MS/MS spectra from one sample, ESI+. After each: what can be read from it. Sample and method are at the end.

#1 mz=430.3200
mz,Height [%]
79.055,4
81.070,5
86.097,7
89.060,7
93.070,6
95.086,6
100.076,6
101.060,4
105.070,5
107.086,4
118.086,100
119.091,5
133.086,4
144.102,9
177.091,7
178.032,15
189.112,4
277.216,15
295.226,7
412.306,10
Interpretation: Fragments with one fitting formula: 118.086 C5H12NO2+, 95.086 C7H11+, 93.070 C7H9+, 89.060 C4H9O2+, 86.097 C5H12N+, 81.070 C6H9+. Observed at 3.7 min.

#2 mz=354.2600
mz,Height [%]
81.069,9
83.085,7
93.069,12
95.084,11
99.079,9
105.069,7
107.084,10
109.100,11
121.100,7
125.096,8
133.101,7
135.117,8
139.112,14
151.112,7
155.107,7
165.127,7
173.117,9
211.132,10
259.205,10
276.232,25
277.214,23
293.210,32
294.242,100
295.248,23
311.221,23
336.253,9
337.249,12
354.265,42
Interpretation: Fragments with one fitting formula: 135.117 C10H15+. Observed at 3.7 min.

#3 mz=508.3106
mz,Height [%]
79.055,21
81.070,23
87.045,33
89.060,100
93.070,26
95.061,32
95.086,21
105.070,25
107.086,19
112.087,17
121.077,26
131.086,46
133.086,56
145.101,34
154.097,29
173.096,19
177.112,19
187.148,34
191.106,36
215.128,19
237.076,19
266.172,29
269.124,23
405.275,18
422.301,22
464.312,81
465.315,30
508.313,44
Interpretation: Fragments with one fitting formula: 154.097 C7H12N3O+, 145.101 C11H13+, 131.086 C10H11+, 107.086 C8H11+, 105.070 C8H9+, 95.086 C7H11+, 95.061 C5H7N2+, 93.070 C7H9+, 89.060 C4H9O2+, 87.045 C4H7O2+, 81.070 C6H9+, 79.055 C6H7+. Possible markers: 89.060 (polyethylene glycol unit). Observed at 3.7 min.

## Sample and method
Sample origin: Homo sapiens
Instrument: Q Exactive
Preparation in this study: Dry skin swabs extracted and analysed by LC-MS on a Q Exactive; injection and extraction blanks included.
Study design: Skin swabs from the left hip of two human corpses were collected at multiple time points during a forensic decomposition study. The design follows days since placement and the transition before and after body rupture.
Material: skin swab, left hip (dry swab)
Clinical group: post rupture
Time: 12 days since placement
Title: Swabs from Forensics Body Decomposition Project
Keywords: Corpse, Swab, Decomposition
Repository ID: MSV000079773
